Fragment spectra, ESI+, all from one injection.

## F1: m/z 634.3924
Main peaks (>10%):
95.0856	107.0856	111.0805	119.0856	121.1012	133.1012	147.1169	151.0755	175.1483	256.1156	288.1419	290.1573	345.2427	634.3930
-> Tentative composition C39H56NO4S+. RT 558 s.
Peak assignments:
95.0856 C7H11+
107.0856 C8H11+
111.0805 C7H11O+
119.0856 C9H11+
133.1012 C10H13+
147.1169 C11H15+
151.0755 C9H11O2+
175.1483 C13H19+
256.1156 C16H18NS+
288.1419 C17H22NOS+
290.1573 C17H24NOS+
345.2427 C22H33O3+
634.3930 C39H56NO4S+ (precursor)
Chance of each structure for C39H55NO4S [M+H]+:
0.21 C=C(C)C1CCC2(C(C)=O)CCC3(C)C(CCC4C5(C)CC=C(c6ccc(C(=O)NS(C)(=O)=O)cc6)C(C)(C)C5CCC43C)C12
0.79 something else

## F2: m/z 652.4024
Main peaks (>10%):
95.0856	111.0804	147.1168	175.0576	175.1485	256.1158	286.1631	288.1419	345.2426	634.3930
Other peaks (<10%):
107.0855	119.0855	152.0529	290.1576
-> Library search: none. Formula candidates: C39H58NO5S+ (100% of fragment height). Neutral losses: H2O to 634.3930. Small ions: 147.1168 C11H15+, 119.0855 C9H11+, 111.0804 C7H11O+, 107.0855 C8H11+, 95.0856 C7H11+. RT 558 s.

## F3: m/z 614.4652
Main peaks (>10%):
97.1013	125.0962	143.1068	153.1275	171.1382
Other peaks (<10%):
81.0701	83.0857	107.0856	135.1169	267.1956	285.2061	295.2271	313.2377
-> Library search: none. Formula candidates: C34H64NO8+ (100% of fragment height). Small ions: 171.1382 C10H19O2+, 153.1275 C10H17O+, 143.1068 C8H15O2+, 125.0962 C8H13O+, 97.1013 C7H13+. RT 559 s.

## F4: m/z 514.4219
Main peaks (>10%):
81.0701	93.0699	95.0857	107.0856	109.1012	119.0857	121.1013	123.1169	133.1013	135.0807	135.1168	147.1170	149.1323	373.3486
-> Tentative composition C31H57NNaO3+. This ion alone may not settle the call. RT 559 s.
Peak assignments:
81.0701 C6H9+
93.0699 C7H9+
95.0857 C7H11+
107.0856 C8H11+
109.1012 C8H13+
119.0857 C9H11+
123.1169 C9H15+
133.1013 C10H13+
135.0807 C9H11O+
135.1168 C10H15+
147.1170 C11H15+
149.1323 C11H17+

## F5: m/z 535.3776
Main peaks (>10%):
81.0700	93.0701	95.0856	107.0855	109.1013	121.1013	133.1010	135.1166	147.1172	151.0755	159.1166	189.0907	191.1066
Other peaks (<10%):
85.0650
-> Tentative composition C35H51O4+. RT 560 s.
Peak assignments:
81.0700 C6H9+
85.0650 C5H9O+
93.0701 C7H9+
95.0856 C7H11+
107.0855 C8H11+
109.1013 C8H13+
133.1010 C10H13+
135.1166 C10H15+
147.1172 C11H15+
151.0755 C9H11O2+
159.1166 C12H15+
189.0907 C12H13O2+
191.1066 C12H15O2+

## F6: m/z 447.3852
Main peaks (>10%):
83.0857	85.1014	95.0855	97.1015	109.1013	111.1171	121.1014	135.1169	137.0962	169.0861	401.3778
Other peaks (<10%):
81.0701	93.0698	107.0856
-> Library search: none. Formula candidates: C29H51O3+ (93% of fragment height). Under C29H51O3+: fragment formulas: 401.3778 C28H49O+, 169.0861 C9H13O3+, 137.0962 C9H13O+, 135.1169 C10H15+, 111.1171 C8H15+, 109.1013 C8H13+, 107.0856 C8H11+, 97.1015 C7H13+, 95.0855 C7H11+, 93.0698 C7H9+, 85.1014 C6H13+, 83.0857 C6H11+, 81.0701 C6H9+. RT 565 s.

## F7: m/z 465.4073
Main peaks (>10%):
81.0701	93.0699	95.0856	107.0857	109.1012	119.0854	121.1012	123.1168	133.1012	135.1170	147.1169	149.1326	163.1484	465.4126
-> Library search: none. Formula candidates: C28H53N2O3+ (100% of fragment height). Small ions: 163.1484 C12H19+, 149.1326 C11H17+, 147.1169 C11H15+, 135.1170 C10H15+, 133.1012 C10H13+, 123.1168 C9H15+, 119.0854 C9H11+, 109.1012 C8H13+, 107.0857 C8H11+, 95.0856 C7H11+, 93.0699 C7H9+, 81.0701 C6H9+. RT 568 s.

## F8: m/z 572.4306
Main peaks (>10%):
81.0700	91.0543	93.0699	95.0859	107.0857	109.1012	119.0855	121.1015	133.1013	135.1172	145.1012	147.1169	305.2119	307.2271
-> Tentative composition C35H58NO5+. RT 570 s.
Peak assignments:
81.0700 C6H9+
91.0543 C7H7+
93.0699 C7H9+
95.0859 C7H11+
107.0857 C8H11+
109.1012 C8H13+
119.0855 C9H11+
133.1013 C10H13+
135.1172 C10H15+
145.1012 C11H13+
147.1169 C11H15+
305.2119 C19H29O3+
307.2271 C19H31O3+

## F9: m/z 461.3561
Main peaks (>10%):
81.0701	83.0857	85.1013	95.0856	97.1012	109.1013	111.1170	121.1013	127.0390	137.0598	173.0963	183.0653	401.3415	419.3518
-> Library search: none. Formula: undetermined. Small ions: 127.0390 C6H7O3+, 111.1170 C8H15+, 109.1013 C8H13+, 97.1012 C7H13+, 95.0856 C7H11+, 85.1013 C6H13+, 83.0857 C6H11+, 81.0701 C6H9+. RT 570 s.

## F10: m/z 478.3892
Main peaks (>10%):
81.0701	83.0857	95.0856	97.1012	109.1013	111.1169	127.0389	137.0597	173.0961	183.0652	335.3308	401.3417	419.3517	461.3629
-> Likely formula C29H48O4 ([M+NH4]+, ion C29H52NO4+). RT 571 s.
Peak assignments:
81.0701 C6H9+
83.0857 C6H11+
95.0856 C7H11+
97.1012 C7H13+
109.1013 C8H13+
111.1169 C8H15+
127.0389 C6H7O3+
137.0597 C8H9O2+
173.0961 C12H13O+
183.0652 C9H11O4+
335.3308 C23H43O+ (C6H9NO3 lost)
401.3417 C27H45O2+ (C2H7NO2 lost)
419.3517 C27H47O3+ (C2H5NO lost)
461.3629 C29H49O4+ (NH3 lost)

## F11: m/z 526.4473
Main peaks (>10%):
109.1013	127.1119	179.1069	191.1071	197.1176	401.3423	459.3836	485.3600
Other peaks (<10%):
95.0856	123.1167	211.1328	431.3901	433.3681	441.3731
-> Tentative composition C31H60NO5+. RT 571 s.
Peak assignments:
95.0856 C7H11+
109.1013 C8H13+
123.1167 C9H15+
127.1119 C8H15O+
179.1069 C11H15O2+
191.1071 C12H15O2+
197.1176 C11H17O3+
211.1328 C12H19O3+
431.3901 C29H51O2+ (C2H9NO3 lost)
433.3681 C28H49O3+ (C3H11NO2 lost)
441.3731 C30H49O2+ (CH11NO3 lost)
459.3836 C30H51O3+ (CH9NO2 lost)

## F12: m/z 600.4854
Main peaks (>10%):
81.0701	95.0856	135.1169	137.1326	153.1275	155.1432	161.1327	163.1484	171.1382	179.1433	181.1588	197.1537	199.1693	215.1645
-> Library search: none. Formula candidates: C34H66NO7+ (97% of fragment height). Under C34H66NO7+: fragment formulas: 215.1645 C12H23O3+, 199.1693 C12H23O2+, 197.1537 C12H21O2+, 181.1588 C12H21O+, 179.1433 C12H19O+, 171.1382 C10H19O2+, 163.1484 C12H19+, 161.1327 C12H17+, 155.1432 C10H19O+, 153.1275 C10H17O+, 137.1326 C10H17+, 135.1169 C10H15+, 95.0856 C7H11+, 81.0701 C6H9+. RT 573 s.

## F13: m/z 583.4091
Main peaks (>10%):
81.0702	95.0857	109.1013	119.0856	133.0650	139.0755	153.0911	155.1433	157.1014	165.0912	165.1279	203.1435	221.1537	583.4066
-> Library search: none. Formula: undetermined. Small ions: 165.1279 C11H17O+, 157.1014 C12H13+, 155.1433 C10H19O+, 119.0856 C9H11+, 109.1013 C8H13+, 95.0857 C7H11+, 81.0702 C6H9+. RT 573 s.

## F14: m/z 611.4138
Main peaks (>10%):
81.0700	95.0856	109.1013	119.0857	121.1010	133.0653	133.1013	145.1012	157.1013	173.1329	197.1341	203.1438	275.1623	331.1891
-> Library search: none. Formula candidates: C32H60NaO9+ (95% of fragment height). Small ions: 173.1329 C13H17+, 157.1013 C12H13+, 145.1012 C11H13+, 133.1013 C10H13+, 119.0857 C9H11+, 109.1013 C8H13+, 95.0856 C7H11+, 81.0700 C6H9+. RT 574 s.

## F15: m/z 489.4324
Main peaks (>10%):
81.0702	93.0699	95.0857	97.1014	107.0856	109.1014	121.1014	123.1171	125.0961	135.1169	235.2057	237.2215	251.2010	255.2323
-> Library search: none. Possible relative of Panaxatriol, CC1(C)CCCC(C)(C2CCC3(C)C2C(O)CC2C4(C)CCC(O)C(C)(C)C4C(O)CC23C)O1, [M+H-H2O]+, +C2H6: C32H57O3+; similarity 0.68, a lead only. Formula candidates: C32H57O3+ (96% of fragment height). If right, neutral C32H56O3, [M+H]+. Under C32H57O3+: assigned ions: 255.2323 C16H31O2+, 251.2010 C16H27O2+, 237.2215 C16H29O+, 235.2057 C16H27O+, 135.1169 C10H15+, 125.0961 C8H13O+, 123.1171 C9H15+, 109.1014 C8H13+, 107.0856 C8H11+, 97.1014 C7H13+, 95.0857 C7H11+, 93.0699 C7H9+, 81.0702 C6H9+. RT 575 s.

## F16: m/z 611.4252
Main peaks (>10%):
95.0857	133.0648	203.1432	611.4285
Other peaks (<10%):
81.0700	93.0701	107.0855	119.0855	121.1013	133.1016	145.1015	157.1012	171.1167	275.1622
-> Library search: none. Formula: undetermined. Small ions: 171.1167 C13H15+, 157.1012 C12H13+, 145.1015 C11H13+, 133.1016 C10H13+, 119.0855 C9H11+, 107.0855 C8H11+, 95.0857 C7H11+, 93.0701 C7H9+, 81.0700 C6H9+. RT 576 s.

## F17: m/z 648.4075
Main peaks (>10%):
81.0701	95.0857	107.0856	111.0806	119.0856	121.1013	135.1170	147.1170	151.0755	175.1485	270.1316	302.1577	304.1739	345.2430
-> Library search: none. Formula candidates: C34H59NNaO9+ (100% of fragment height). Small ions: 147.1170 C11H15+, 135.1170 C10H15+, 119.0856 C9H11+, 111.0806 C7H11O+, 107.0856 C8H11+, 95.0857 C7H11+, 81.0701 C6H9+. RT 578 s.

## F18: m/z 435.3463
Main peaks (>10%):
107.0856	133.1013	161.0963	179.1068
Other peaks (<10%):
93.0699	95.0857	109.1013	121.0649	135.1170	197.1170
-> [M+H]+ of C27H46O4; a weak lead is 3-O-palmitoylloliolide, CCCCCCCCCCCCCCCC(=O)OC1CC(C)(C)C2=CC(=O)OC2(C)C1 or something close to it. RT 583 s.
Peak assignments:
93.0699 C7H9+
107.0856 C8H11+
121.0649 C8H9O+
133.1013 C10H13+
135.1170 C10H15+
161.0963 C11H13O+
179.1068 C11H15O2+
197.1170 C11H17O3+
Chance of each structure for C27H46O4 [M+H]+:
0.52 3-O-palmitoylloliolide, CCCCCCCCCCCCCCCC(=O)OC1CC(C)(C)C2=CC(=O)OC2(C)C1
0.48 something else

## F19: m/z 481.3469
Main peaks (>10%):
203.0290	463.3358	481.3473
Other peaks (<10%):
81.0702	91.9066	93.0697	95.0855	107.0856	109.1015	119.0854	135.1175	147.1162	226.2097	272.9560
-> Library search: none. Formula: undetermined. Neutral losses: H2O to 463.3358. Small ions: 135.1175 C10H15+, 119.0854 C9H11+, 109.1015 C8H13+, 107.0856 C8H11+, 95.0855 C7H11+, 93.0697 C7H9+, 81.0702 C6H9+. RT 583 s.

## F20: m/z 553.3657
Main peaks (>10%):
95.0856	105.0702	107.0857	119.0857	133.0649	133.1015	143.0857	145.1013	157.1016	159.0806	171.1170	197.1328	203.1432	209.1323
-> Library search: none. Formula candidates: C31H54O6P+ (100% of fragment height). If right, neutral C31H53O6P, [M+H]+. Under C31H54O6P+: fragment formulas: 209.1323 C16H17+, 203.1432 C14H19O+, 197.1328 C15H17+, 171.1170 C13H15+, 159.0806 C11H11O+, 157.1016 C12H13+, 145.1013 C11H13+, 143.0857 C11H11+, 133.1015 C10H13+, 133.0649 C9H9O+, 119.0857 C9H11+, 107.0857 C8H11+, 105.0702 C8H9+, 95.0856 C7H11+. RT 585 s.

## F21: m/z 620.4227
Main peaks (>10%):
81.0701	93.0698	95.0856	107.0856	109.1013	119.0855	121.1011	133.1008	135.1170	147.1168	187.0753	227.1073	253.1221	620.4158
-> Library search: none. Formula: undetermined. Small ions: 147.1168 C11H15+, 135.1170 C10H15+, 133.1008 C10H13+, 119.0855 C9H11+, 109.1013 C8H13+, 107.0856 C8H11+, 95.0856 C7H11+, 93.0698 C7H9+, 81.0701 C6H9+. RT 586 s.

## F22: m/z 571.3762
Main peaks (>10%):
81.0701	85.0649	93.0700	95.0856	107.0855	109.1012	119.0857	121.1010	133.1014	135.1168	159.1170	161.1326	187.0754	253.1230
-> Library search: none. Formula candidates: C31H56O7P+ (100% of fragment height); C33H51N2O6+ (100% of fragment height). If right, neutral C31H55O7P, [M+H]+. Under C31H56O7P+: main product ions: 253.1230 C17H17O2+, 187.0754 C12H11O2+, 161.1326 C12H17+, 159.1170 C12H15+, 135.1168 C10H15+, 133.1014 C10H13+, 119.0857 C9H11+, 109.1012 C8H13+, 107.0855 C8H11+, 95.0856 C7H11+, 93.0700 C7H9+, 85.0649 C5H9O+, 81.0701 C6H9+. RT 588 s.

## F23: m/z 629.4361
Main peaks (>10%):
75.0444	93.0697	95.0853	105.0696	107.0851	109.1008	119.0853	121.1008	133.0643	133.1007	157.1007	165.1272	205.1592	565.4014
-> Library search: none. Formula: undetermined. Small ions: 165.1272 C11H17O+, 157.1007 C12H13+, 133.1007 C10H13+, 119.0853 C9H11+, 109.1008 C8H13+, 107.0851 C8H11+, 105.0696 C8H9+, 95.0853 C7H11+, 93.0697 C7H9+, 75.0444 C3H7O2+. RT 590 s.

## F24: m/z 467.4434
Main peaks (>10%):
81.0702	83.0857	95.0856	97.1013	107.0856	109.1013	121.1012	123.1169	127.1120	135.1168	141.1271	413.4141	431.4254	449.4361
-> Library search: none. Formula: undetermined. Small ions: 135.1168 C10H15+, 127.1120 C8H15O+, 123.1169 C9H15+, 109.1013 C8H13+, 107.0856 C8H11+, 97.1013 C7H13+, 95.0856 C7H11+, 83.0857 C6H11+, 81.0702 C6H9+. RT 591 s.

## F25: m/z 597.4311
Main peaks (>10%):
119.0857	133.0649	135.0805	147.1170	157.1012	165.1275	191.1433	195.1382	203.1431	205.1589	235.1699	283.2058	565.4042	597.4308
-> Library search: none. Formula candidates: C41H57O3+ (100% of fragment height). If right, neutral C41H56O3, [M+H]+. Under C41H57O3+: peaks explained: 565.4042 C40H53O2+, 283.2058 C20H27O+, 235.1699 C15H23O2+, 205.1589 C14H21O+, 203.1431 C14H19O+, 195.1382 C12H19O2+, 191.1433 C13H19O+, 165.1275 C11H17O+, 157.1012 C12H13+, 147.1170 C11H15+, 135.0805 C9H11O+, 133.0649 C9H9O+, 119.0857 C9H11+. Neutral losses: CH4O to 565.4042. RT 592 s.

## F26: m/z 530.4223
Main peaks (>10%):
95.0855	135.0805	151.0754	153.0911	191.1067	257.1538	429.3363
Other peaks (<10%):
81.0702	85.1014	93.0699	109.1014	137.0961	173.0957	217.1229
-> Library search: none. Formula candidates: C33H56NO4+ (100% of fragment height). Under C33H56NO4+: assigned ions: 429.3363 C28H45O3+, 257.1538 C17H21O2+, 217.1229 C14H17O2+, 191.1067 C12H15O2+, 173.0957 C12H13O+, 153.0911 C9H13O2+, 151.0754 C9H11O2+, 137.0961 C9H13O+, 135.0805 C9H11O+, 109.1014 C8H13+, 95.0855 C7H11+, 93.0699 C7H9+, 85.1014 C6H13+, 81.0702 C6H9+. RT 599 s.

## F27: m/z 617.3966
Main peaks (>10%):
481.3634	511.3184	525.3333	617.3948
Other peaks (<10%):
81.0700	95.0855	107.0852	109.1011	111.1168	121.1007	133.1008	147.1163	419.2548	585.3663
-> Tentative composition C41H54NaO3+. This ion alone may not settle the call. RT 599 s.
Peak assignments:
81.0700 C6H9+
95.0855 C7H11+
107.0852 C8H11+
109.1011 C8H13+
111.1168 C8H15+
133.1008 C10H13+
147.1163 C11H15+
419.2548 C26H36NaO3+ (C15H18 lost)
511.3184 C33H44NaO3+ (C8H10 lost)
525.3333 C34H46NaO3+ (C7H8 lost)
617.3948 C41H54NaO3+ (precursor)

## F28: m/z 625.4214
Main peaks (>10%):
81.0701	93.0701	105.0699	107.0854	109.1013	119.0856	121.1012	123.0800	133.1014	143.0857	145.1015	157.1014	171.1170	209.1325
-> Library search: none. Formula candidates: C37H57N2O6+ (92% of fragment height). Under C37H57N2O6+: fragment formulas: 209.1325 C16H17+, 171.1170 C13H15+, 157.1014 C12H13+, 145.1015 C11H13+, 143.0857 C11H11+, 133.1014 C10H13+, 123.0800 C8H11O+, 119.0856 C9H11+, 109.1013 C8H13+, 107.0854 C8H11+, 105.0699 C8H9+, 93.0701 C7H9+, 81.0701 C6H9+. RT 602 s.

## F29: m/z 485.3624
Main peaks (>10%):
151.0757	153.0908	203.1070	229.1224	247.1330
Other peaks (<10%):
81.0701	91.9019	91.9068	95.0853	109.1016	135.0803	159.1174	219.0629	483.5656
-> Tentative composition C31H49O4+. RT 608 s.
Peak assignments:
81.0701 C6H9+
95.0853 C7H11+
109.1016 C8H13+
135.0803 C9H11O+
151.0757 C9H11O2+
153.0908 C9H13O2+
159.1174 C12H15+
203.1070 C13H15O2+
229.1224 C15H17O2+
247.1330 C15H19O3+

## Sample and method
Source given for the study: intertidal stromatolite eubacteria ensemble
Instrument: Q Exactive
Study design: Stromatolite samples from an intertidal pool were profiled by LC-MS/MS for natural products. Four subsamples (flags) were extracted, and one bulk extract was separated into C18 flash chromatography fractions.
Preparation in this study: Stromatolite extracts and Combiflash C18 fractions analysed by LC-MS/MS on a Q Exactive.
Sample metadata: setting: intertidal pool
Project: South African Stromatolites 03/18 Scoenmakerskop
